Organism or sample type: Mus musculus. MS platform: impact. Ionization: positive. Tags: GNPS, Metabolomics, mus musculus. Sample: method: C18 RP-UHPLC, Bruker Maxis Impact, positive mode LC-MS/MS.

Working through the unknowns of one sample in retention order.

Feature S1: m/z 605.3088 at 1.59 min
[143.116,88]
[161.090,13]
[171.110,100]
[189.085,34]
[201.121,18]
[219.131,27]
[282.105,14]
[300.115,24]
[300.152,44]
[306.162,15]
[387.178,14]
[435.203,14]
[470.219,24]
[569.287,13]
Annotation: Losses from the precursor: 2 H2O to 569.287. Ion C25H45N6O11+, likely [M+H]+ of C25H44N6O11; structure open.

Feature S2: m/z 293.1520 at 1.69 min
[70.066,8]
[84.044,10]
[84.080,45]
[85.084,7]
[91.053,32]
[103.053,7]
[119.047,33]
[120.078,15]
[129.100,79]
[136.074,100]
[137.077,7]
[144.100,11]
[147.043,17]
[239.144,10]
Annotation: Small ions: 84.080 C5H10N+, 70.066 C4H8N+. Possible markers: 84.080 (lysine or pipecolate immonium). No formula scored well. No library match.

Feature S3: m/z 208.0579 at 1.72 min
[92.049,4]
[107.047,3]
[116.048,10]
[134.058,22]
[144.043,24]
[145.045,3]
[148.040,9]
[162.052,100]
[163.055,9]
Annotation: Losses from the precursor: CH2O2 to 162.052, CH2O2 + H2O to 144.043, C2H2O3 to 134.058. Tentative formulas, best first: C8H11NNaO4+ (score 0.14, explains 86%). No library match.

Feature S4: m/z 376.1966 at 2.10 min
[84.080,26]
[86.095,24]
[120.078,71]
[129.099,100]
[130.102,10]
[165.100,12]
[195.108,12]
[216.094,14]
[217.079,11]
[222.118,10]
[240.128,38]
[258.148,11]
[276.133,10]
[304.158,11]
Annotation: Small ions: 86.095 C5H12N+, 84.080 C5H10N+. Possible markers: 86.095 (leucine or isoleucine immonium), 84.080 (lysine or pipecolate immonium). No formula scored well. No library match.

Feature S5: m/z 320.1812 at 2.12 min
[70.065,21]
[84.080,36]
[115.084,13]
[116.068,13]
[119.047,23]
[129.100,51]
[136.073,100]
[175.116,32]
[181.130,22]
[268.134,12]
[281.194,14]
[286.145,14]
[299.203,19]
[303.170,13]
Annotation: Small ions: 84.080 C5H10N+, 70.065 C4H8N+. Possible markers: 84.080 (lysine or pipecolate immonium), 70.065 (proline immonium). No formula scored well. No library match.

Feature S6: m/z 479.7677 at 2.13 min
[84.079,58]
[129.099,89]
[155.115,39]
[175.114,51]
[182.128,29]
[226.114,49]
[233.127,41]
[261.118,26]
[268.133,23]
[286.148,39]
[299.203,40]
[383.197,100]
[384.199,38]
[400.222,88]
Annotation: No formula scored well. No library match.

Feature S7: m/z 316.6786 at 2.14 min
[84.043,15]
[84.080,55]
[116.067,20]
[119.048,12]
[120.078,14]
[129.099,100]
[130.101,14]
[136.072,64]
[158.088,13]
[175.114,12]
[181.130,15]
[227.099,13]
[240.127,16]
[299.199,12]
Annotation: Small ions: 84.080 C5H10N+. Possible markers: 84.080 (lysine or pipecolate immonium). No formula scored well. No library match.

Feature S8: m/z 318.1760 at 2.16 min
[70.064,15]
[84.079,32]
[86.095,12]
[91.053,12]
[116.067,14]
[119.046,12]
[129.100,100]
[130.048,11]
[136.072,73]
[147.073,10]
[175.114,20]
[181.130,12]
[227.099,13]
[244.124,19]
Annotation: No formula scored well. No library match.

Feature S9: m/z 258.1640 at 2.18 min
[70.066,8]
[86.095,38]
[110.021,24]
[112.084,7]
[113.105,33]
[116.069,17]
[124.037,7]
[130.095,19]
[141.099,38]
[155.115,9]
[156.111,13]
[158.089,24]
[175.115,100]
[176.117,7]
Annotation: Small ions: 70.066 C4H8N+. No formula scored well. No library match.

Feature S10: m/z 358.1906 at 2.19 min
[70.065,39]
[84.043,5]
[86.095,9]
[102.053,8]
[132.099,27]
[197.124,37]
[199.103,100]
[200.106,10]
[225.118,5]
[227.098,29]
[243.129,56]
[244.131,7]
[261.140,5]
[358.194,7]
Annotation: Small ions: 86.095 C5H12N+, 70.065 C4H8N+. Possible markers: 70.065 (proline immonium). No formula scored well. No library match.

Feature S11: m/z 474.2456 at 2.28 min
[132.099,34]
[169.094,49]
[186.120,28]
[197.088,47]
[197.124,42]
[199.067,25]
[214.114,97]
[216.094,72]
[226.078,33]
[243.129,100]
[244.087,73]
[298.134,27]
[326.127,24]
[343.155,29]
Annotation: No formula scored well. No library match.

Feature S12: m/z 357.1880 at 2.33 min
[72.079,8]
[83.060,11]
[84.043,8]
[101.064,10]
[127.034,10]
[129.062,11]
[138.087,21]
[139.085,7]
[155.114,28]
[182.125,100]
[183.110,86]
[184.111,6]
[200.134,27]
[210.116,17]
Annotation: Small ions: 83.060 C4H7N2+. Tentative formulas, best first: C14H25N6O5+ (score 0.09, explains 62%). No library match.

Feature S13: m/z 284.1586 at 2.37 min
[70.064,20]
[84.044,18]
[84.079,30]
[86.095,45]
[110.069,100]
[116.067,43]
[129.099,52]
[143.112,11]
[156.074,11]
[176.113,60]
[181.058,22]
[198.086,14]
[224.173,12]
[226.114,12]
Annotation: Ion formula probably C13H22N3O4+. The call may need more than this one scan.

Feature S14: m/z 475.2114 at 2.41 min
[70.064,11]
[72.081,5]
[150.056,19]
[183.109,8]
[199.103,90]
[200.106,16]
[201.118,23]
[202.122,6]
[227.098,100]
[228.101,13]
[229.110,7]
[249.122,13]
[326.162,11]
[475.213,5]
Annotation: Small ions: 72.081 C4H10N+, 70.064 C4H8N+. No formula scored well. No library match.

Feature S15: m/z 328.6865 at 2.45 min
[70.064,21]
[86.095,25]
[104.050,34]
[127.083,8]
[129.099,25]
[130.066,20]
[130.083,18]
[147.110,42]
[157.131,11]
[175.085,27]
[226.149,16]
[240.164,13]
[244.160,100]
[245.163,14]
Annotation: Small ions: 104.050 C7H6N+, 70.064 C4H8N+. Possible markers: 70.064 (proline immonium). No formula scored well. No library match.

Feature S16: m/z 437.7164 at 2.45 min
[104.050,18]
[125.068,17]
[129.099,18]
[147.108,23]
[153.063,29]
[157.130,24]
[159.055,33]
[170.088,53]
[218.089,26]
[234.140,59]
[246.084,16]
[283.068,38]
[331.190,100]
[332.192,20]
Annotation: Small ions: 104.050 C7H6N+. No formula scored well. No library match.

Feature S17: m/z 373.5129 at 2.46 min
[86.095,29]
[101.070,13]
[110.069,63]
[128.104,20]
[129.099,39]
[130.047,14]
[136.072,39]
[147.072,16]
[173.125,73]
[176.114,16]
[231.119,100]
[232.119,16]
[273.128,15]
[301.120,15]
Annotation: Small ions: 101.070 C4H9N2O+. No formula scored well. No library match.

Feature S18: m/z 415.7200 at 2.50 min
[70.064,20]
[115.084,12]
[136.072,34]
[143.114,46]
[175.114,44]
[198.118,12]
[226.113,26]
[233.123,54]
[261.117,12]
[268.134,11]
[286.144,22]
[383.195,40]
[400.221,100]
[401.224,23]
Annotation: Small ions: 70.064 C4H8N+. Possible markers: 70.064 (proline immonium). No formula scored well. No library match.

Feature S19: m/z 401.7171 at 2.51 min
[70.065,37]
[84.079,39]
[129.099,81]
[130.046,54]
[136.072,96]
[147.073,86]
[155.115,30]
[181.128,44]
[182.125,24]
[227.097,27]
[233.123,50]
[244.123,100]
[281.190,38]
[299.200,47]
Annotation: Small ions: 70.065 C4H8N+. Possible markers: 70.065 (proline immonium). No formula scored well. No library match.

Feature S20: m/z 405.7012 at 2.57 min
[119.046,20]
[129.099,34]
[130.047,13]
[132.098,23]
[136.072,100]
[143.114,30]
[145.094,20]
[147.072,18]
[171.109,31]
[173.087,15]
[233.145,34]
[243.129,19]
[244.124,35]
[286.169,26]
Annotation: No formula scored well. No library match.

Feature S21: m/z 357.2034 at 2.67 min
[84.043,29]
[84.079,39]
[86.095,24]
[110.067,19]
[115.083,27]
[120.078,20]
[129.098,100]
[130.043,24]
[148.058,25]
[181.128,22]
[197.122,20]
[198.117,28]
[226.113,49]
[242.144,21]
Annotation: No formula scored well. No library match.

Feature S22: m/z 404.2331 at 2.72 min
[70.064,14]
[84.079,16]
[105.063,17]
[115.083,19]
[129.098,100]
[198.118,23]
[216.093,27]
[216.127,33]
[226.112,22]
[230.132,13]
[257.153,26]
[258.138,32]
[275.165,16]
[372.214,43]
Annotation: Small ions: 70.064 C4H8N+. No formula scored well. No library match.

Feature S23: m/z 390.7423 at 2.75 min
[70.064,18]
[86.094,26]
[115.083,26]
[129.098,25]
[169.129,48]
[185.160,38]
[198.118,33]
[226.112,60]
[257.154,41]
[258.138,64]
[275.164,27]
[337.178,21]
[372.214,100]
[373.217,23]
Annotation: Small ions: 70.064 C4H8N+. Possible markers: 70.064 (proline immonium). No formula scored well. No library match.

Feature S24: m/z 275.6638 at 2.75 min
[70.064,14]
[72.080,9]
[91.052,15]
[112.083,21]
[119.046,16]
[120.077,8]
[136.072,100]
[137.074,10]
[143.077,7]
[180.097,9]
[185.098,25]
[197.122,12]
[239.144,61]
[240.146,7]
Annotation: Small ions: 72.080 C4H10N+, 70.064 C4H8N+. No formula scored well. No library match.

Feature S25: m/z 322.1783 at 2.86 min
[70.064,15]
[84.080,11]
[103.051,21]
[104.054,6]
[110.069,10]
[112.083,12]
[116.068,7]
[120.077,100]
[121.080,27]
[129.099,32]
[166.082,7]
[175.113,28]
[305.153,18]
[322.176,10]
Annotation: Losses from the precursor: NH3 to 305.153. Ion formula probably C16H24N3O4+.

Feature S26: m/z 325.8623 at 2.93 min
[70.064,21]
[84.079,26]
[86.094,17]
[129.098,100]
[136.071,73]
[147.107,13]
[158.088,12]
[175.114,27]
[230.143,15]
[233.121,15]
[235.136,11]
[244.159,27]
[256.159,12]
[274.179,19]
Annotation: Small ions: 70.064 C4H8N+. Possible markers: 70.064 (proline immonium). No formula scored well. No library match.

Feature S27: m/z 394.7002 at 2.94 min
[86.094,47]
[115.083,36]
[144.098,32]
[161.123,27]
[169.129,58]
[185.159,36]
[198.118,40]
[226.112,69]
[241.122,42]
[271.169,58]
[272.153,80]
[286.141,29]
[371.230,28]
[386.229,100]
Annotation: No formula scored well. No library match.

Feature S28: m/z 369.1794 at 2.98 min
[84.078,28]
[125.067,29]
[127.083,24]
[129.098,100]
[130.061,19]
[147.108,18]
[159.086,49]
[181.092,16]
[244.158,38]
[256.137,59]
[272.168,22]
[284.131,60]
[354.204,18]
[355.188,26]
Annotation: No formula scored well. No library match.

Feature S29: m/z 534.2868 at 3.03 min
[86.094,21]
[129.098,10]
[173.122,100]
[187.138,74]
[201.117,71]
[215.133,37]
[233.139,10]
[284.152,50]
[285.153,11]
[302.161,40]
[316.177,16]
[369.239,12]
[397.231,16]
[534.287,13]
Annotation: Tentative formulas, best first: C27H45NNaO6S+ (score 0.08, explains 85%). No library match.
